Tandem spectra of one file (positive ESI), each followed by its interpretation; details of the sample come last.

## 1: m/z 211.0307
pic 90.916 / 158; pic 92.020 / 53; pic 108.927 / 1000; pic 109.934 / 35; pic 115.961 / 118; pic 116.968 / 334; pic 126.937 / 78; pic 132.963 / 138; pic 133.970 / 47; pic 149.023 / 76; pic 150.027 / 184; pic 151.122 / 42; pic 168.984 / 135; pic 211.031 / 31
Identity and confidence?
Reads as inorganic or metal-containing ion. (p = 0.80). Retention 1158 s.

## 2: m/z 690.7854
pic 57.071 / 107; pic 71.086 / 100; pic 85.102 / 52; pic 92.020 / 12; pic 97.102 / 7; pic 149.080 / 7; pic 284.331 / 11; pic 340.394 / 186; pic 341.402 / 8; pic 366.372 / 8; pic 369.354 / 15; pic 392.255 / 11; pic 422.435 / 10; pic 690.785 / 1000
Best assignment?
Tentative composition C48H100N+. Likely class: Organonitrogen compounds. (p = 0.82). Retention 1163 s.
Peak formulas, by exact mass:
690.785 C48H100N+ precursor
340.394 C23H50N+
85.102 C6H13+
71.086 C5H11+
57.071 C4H9+

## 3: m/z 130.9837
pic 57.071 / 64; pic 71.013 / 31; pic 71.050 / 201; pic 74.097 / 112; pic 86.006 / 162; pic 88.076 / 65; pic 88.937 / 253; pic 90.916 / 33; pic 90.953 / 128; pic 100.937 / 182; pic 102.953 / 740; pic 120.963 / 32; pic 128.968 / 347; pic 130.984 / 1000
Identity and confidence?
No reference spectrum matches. No formula scored well. Mass differences fit C2H4 to 102.953, C3H6 to 88.937. Retention 1159 s.

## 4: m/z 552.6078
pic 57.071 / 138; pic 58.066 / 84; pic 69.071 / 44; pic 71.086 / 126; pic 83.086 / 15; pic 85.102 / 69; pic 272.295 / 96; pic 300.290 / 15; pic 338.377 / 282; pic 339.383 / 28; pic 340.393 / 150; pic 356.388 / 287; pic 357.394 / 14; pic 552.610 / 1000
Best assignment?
Ion C37H78NO+, likely [M]+ of C37H78NO; structure open. Retention 1162 s.

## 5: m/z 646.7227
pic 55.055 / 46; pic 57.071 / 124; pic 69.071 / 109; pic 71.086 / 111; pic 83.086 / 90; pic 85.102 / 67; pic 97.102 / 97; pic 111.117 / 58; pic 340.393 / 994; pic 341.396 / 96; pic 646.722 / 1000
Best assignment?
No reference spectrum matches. No formula scored well. Small ions: 111.117 C8H15+, 97.102 C7H13+, 85.102 C6H13+, 83.086 C6H11+, 71.086 C5H11+, 69.071 C5H9+. Retention 1158 s.

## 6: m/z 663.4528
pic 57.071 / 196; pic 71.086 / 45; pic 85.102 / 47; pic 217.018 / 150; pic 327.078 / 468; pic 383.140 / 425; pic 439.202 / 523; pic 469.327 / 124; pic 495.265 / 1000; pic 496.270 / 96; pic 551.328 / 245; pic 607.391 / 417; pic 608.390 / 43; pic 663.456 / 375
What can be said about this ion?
Ion formula C42H64O4P+; adduct and structure open. Retention 1160 s.

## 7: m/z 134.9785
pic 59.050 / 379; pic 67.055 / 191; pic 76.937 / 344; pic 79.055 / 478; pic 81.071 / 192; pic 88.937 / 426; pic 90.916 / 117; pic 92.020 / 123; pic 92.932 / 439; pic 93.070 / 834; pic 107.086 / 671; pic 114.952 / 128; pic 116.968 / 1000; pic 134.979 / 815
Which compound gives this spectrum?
Reads as inorganic or metal-containing ion. A better scan would help confirm this. (p = 0.78). Retention 1163 s.

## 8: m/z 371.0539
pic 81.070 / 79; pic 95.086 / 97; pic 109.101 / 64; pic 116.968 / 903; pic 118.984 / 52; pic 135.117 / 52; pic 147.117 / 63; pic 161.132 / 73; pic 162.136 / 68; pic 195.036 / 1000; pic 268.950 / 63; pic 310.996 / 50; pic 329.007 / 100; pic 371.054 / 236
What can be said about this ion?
Reads as metal adduct ion. (p = 0.78). Retention 1163 s.

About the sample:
Sample origin: Homo sapiens
Acquired on: Q-Exactive MS
Study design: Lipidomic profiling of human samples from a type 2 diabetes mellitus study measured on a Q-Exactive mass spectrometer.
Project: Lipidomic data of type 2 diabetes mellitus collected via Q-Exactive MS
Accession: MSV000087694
